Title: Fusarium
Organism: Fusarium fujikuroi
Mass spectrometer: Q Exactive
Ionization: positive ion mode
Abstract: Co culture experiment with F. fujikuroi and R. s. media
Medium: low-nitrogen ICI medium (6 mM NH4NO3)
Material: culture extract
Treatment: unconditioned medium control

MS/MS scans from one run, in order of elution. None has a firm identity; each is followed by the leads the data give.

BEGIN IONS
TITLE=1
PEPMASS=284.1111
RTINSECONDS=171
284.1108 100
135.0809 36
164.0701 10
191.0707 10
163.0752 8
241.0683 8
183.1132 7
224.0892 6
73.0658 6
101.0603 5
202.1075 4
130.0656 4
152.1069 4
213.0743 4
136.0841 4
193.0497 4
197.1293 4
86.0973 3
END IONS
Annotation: Small ions: 130.0656 C9H8N+, 101.0603 C5H9O2+, 86.0973 C5H12N+, 73.0658 C4H9O+. No confident formula. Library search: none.

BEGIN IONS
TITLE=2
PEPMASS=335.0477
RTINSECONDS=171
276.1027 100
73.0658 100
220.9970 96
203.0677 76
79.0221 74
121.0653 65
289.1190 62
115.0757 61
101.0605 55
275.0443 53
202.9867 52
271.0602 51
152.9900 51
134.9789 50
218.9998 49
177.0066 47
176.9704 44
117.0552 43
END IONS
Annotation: Small ions: 121.0653 C8H9O+, 117.0552 C5H9O3+, 115.0757 C6H11O2+, 101.0605 C5H9O2+, 73.0658 C4H9O+. No confident formula. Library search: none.

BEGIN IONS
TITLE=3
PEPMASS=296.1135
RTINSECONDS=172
189.0767 100 C8H13O5+
243.1227 45
261.1333 44
181.0862 40 C10H13O3+
109.0653 40 C7H9O+
189.0560 38 C11H9O3+
73.0658 33 C4H9O+
139.0756 29 C8H11O2+
163.0755 26 C10H11O2+
135.0808 23 C9H11O+
89.0241 21 C3H5O3+
151.0392 21 C8H7O3+
235.0488 17 C11H9NO5+•
171.0653 15 C8H11O4+
79.0221 15
179.0704 14 C10H11O3+
98.9761 14
260.0921 14 C14H14NO4+ (loss of 2 H2O)
END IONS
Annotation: Ion formula probably C14H18NO6+. A better scan would help confirm this.

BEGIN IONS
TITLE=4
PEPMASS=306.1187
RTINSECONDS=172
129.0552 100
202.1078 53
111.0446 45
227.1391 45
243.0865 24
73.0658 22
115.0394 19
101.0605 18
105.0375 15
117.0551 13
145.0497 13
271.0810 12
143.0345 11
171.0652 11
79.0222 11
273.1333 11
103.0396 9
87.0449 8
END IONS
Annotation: Ranked ion formulas (unconfirmed): C12H20NO8+ (score 0.74, explains 81%). If C12H20NO8+: assigned ions: 271.0810 C12H15O7+, 243.0865 C11H15O6+, 202.1078 C9H16NO4+, 171.0652 C8H11O4+, 145.0497 C6H9O4+, 143.0345 C6H7O4+, 129.0552 C6H9O3+, 117.0551 C5H9O3+, 115.0394 C5H7O3+, 111.0446 C6H7O2+, 103.0396 C4H7O3+, 101.0605 C5H9O2+, 87.0449 C4H7O2+, 73.0658 C4H9O+. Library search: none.

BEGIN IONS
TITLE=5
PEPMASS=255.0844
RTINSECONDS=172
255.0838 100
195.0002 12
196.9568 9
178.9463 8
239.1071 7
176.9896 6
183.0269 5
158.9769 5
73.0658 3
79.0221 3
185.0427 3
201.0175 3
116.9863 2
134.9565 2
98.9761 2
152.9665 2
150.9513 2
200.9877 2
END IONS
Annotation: Ion formula probably C10H16NaO6+. This ion alone may not settle the call.

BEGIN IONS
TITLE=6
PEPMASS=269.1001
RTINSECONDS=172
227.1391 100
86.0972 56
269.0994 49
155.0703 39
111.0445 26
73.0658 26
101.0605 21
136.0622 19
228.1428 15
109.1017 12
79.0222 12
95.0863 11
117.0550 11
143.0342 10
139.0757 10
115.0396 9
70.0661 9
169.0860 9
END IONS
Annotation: Small ions: 136.0622 C5H6N5+, 117.0550 C5H9O3+, 115.0396 C5H7O3+, 111.0445 C6H7O2+, 109.1017 C8H13+, 101.0605 C5H9O2+, 95.0863 C7H11+, 86.0972 C5H12N+, 70.0661 C4H8N+. Possible markers: 136.0622 (protonated adenine), 86.0972 (leucine or isoleucine immonium). No confident formula. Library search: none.

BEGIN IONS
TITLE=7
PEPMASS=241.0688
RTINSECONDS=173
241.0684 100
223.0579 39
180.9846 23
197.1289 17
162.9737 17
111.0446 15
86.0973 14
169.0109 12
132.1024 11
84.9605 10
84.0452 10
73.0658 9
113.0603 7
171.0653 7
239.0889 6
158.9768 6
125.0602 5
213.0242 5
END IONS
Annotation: Neutral losses: H2O to 223.0579. Small ions: 125.0602 C7H9O2+, 113.0603 C6H9O2+, 111.0446 C6H7O2+, 84.0452 C4H6NO+, 73.0658 C4H9O+. Possible markers: 84.0452 (glutamate or glutamine fragment). No confident formula. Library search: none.

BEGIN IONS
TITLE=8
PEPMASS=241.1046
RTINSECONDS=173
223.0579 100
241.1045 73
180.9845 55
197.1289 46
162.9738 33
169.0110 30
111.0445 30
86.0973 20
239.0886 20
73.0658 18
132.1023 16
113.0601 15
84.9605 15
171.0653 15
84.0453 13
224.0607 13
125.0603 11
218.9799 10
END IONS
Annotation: Small ions: 113.0601 C6H9O2+, 73.0658 C4H9O+. No confident formula. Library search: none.

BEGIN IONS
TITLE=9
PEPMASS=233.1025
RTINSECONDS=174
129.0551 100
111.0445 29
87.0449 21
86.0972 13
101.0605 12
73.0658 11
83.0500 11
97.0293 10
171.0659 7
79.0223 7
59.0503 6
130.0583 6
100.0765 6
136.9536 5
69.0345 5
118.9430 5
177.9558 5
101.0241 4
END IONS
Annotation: Neutral losses: C5H8O4 to 101.0605, C6H10O4 to 87.0449. Small ions: 129.0551 C6H9O3+, 111.0445 C6H7O2+, 101.0605 C5H9O2+, 100.0765 C5H10NO+, 97.0293 C5H5O2+, 87.0449 C4H7O2+, 86.0972 C5H12N+, 83.0500 C5H7O+, 73.0658 C4H9O+, 69.0345 C4H5O+. No confident formula. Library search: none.

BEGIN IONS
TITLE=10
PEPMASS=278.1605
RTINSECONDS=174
136.0761 100 C8H10NO+
137.0601 44 C8H9O2+
86.0972 42 C5H12N+
262.1075 40
109.0654 33 C7H9O+
220.0970 31
177.0788 24 C10H11NO2+•
107.0497 23 C7H7O+
171.1129 22
249.1599 22
238.1075 20
232.0969 17
202.0867 14
219.1018 13
79.0222 12
108.0451 12 C6H6NO+
188.0558 12
95.0500 11 C6H7O+
END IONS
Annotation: Ion formula probably C12H24NO6+. This ion alone may not settle the call.

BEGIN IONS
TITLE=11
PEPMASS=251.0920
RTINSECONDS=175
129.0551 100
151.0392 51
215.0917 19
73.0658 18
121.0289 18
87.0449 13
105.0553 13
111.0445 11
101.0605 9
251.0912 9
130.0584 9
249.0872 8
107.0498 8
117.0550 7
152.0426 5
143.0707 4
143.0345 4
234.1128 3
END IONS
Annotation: Ranked ion formulas (unconfirmed): C13H15O5+ (score 0.64, explains 83%). The first would be C13H14O5 as [M+H]+. If C13H15O5+: assigned ions: 151.0392 C8H7O3+, 143.0707 C7H11O3+, 129.0551 C6H9O3+, 121.0289 C7H5O2+, 117.0550 C5H9O3+, 111.0445 C6H7O2+, 107.0498 C7H7O+, 105.0553 C4H9O3+, 101.0605 C5H9O2+, 87.0449 C4H7O2+, 73.0658 C4H9O+. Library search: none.

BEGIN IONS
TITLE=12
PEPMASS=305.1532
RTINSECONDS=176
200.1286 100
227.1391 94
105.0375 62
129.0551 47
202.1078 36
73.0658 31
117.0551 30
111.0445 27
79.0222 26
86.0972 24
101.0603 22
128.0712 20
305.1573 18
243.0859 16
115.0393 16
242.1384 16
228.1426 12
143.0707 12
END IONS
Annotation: Small ions: 143.0707 C7H11O3+, 129.0551 C6H9O3+, 128.0712 C6H10NO2+, 117.0551 C5H9O3+, 115.0393 C5H7O3+, 111.0445 C6H7O2+, 101.0603 C5H9O2+, 86.0972 C5H12N+. Possible markers: 86.0972 (leucine or isoleucine immonium). Ranked ion formulas (unconfirmed): C13H25N2O4S+ (score 0.25, explains 84%). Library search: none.

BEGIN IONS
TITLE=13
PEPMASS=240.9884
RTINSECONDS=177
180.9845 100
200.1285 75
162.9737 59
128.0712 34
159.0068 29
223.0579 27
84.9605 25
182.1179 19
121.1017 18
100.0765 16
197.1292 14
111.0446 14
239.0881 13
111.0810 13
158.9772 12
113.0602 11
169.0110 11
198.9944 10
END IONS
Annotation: No confident formula. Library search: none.

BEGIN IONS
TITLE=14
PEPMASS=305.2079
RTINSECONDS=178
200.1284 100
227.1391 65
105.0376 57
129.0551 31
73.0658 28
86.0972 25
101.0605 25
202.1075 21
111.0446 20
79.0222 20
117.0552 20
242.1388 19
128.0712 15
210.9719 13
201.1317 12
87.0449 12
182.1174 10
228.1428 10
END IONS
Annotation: Small ions: 129.0551 C6H9O3+, 128.0712 C6H10NO2+, 117.0552 C5H9O3+, 111.0446 C6H7O2+, 101.0605 C5H9O2+, 87.0449 C4H7O2+, 86.0972 C5H12N+, 73.0658 C4H9O+. Possible markers: 86.0972 (leucine or isoleucine immonium). No confident formula. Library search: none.

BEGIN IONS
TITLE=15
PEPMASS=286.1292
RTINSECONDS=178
151.0392 100 C8H7O3+
101.0605 98 C5H9O2+
117.0551 96 C5H9O3+
73.0658 95 C4H9O+
107.0497 73 C7H7O+
87.0449 59 C4H7O2+
115.0394 52 C5H7O3+
204.9648 51
86.0972 49 C5H12N+
284.1110 34
197.1287 28
132.1024 28 C6H14NO2+
161.0235 26
164.0703 23 C9H10NO2+
121.0290 21 C7H5O2+
251.0910 20 C13H15O5+ (loss of H2O + NH3)
61.0117 19
137.0605 18 C8H9O2+
END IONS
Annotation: Ion formula probably C13H20NO6+. The call may need more than this one scan.
Possible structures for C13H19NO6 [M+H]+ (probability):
- 14% NCc1ccccc1OC1OC(CO)C(O)C(O)C1O
- 86% something else

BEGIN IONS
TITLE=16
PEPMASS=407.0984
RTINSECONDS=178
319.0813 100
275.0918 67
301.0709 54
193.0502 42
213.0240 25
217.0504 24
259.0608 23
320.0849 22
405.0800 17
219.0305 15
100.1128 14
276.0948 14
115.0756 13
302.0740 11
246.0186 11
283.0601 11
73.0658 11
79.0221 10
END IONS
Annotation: Small ions: 100.1128 C6H14N+, 73.0658 C4H9O+. No confident formula. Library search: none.

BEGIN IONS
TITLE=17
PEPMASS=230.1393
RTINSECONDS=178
228.1425 100
86.0972 79 C5H12N+
170.1177 52 C9H16NO2+ (loss of C2H4O2)
72.0818 38 C4H10N+
101.0605 30 C5H9O2+
73.0658 29 C4H9O+
115.0394 24 C5H7O3+
103.0396 24 C4H7O3+
87.1004 21
128.1075 20 C7H14NO+
86.0608 20 C4H8NO+
117.0550 19 C5H9O3+
85.0292 18 C4H5O2+
69.0710 16 C5H9+
152.1072 15 C9H14NO+ (loss of C2H6O3)
87.0449 15 C4H7O2+
230.1385 15 C11H20NO4+ precursor
188.1286 13 C9H18NO3+ (loss of C2H2O)
END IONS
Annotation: Ion C11H20NO4+, likely [M+H]+ of C11H19NO4; structure open. A better scan would help confirm this.

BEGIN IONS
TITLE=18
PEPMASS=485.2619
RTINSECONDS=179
197.1289 100 C10H17N2O2+
243.1340 98 C11H19N2O4+
132.1024 70 C6H14NO2+
86.0972 22 C5H12N+
84.0452 16 C4H6NO+
225.1235 11 C11H17N2O3+
244.1375 11
198.1321 9
243.0840 5 C6H15N2O8+
133.1061 4
141.0658 3
241.1051 3
129.0662 2
241.0683 2
261.0642 2
101.0603 2
219.1122 2
117.0550 1
END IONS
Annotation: Ion formula probably C22H37N4O8+. Likely class: Carboxylic acids and derivatives.

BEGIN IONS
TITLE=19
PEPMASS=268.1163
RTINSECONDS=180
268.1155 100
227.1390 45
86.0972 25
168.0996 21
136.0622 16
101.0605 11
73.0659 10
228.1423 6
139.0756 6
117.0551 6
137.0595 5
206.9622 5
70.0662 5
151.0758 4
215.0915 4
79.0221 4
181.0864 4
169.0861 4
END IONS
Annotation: Small ions: 136.0622 C5H6N5+, 117.0551 C5H9O3+, 101.0605 C5H9O2+, 86.0972 C5H12N+. Possible markers: 136.0622 (protonated adenine), 86.0972 (leucine or isoleucine immonium). No confident formula. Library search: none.

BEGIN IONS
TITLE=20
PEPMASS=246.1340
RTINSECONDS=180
128.1075 100 C7H14NO+
86.0972 73 C5H12N+
202.0867 40
84.0452 31 C4H6NO+
87.1005 27
132.1023 27 C6H14NO2+
198.1323 26
133.1059 25
146.1178 23 C7H16NO2+
85.0485 15
72.0454 13 C3H6NO+
146.0604 13 C9H8NO+
117.0551 13 C5H9O3+
129.1110 8
101.0240 8 C4H5O3+
73.0658 7 C4H9O+
120.0812 7 C8H10N+
70.0662 6 C4H8N+
END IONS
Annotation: Ion formula probably C11H20NO5+. A better scan would help confirm this.

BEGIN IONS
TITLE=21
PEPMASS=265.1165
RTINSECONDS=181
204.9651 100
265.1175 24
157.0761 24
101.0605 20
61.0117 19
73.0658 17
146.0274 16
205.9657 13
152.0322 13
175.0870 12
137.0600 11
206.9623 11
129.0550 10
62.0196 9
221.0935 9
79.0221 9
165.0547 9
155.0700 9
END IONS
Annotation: Small ions: 157.0761 C10H9N2+, 129.0550 C6H9O3+, 101.0605 C5H9O2+. No confident formula. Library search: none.

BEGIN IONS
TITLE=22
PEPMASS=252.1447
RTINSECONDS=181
143.0706 100 C7H11O3+
151.0391 79
101.0604 37 C5H9O2+
121.0288 33 C7H5O2+
73.0658 29 C4H9O+
107.0497 14 C7H7O+
117.0550 11 C5H9O3+
152.0424 10
132.1024 10
144.0740 9
123.0444 7 C7H7O2+
161.0234 6
129.0552 6 C6H9O3+
175.0963 6 C8H15O4+ (loss of C2H7NO2)
217.1073 6 C10H17O5+ (loss of H2O + NH3)
115.0758 5 C6H11O2+
131.0709 5 C6H11O3+
86.0972 5
END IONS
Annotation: Ion C10H22NO6+, likely [M+NH4]+ of C10H18O6; structure open. A better scan would help confirm this.
Possible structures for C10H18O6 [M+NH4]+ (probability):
- 9% 7-(2,3-dihydroxypropoxy)-7-oxoheptanoic acid, O=C(O)CCCCCC(=O)OCC(O)CO (in silico)
- 3% O=C(O)CCCCCC(=O)OC(CO)CO (in silico)
- 88% something else

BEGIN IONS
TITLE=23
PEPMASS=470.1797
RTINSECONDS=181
470.1786 100 C23H29NNaO8+ precursor
227.0891 27 C9H16NaO5+
101.0605 21 C5H9O2+
227.1384 13
73.0658 8 C4H9O+
452.1684 8 C23H27NNaO7+ (loss of H2O)
86.0973 5 C5H12N+
132.1025 5 C6H14NO2+
197.1285 4
243.1349 4
228.0927 4
115.0757 3 C6H11O2+
55.0552 2 C4H7+
453.1699 2
175.0617 2
107.0501 1 C7H7O+
137.0603 1 C8H9O2+
117.0552 1
END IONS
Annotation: Ion formula probably C23H29NNaO8+. This ion alone may not settle the call.

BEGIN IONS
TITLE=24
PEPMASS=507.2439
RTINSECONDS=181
265.1161 100
101.0604 21 C5H9O2+
275.1132 16
132.1022 13 C6H14NO2+
73.0658 11 C4H9O+
266.1205 10
243.1341 10 C11H19N2O4+
197.1292 10 C10H17N2O2+
107.0498 7 C7H7O+
152.0321 7 C5H7NNaO3+
86.0972 6 C5H12N+
464.1695 6
151.0389 4
84.0453 3
120.0811 3
276.0301 2
276.1156 2
215.0006 2
END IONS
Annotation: Ion formula probably C22H36N4NaO8+. This ion alone may not settle the call.

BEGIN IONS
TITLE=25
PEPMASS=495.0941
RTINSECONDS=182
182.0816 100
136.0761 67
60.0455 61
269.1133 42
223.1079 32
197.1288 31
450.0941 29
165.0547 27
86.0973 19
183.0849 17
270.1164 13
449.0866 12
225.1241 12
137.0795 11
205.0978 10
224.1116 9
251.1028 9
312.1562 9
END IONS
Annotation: Small ions: 136.0761 C8H10NO+, 86.0973 C5H12N+. Possible markers: 136.0761 (tyrosine immonium), 86.0973 (leucine or isoleucine immonium). No confident formula. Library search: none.
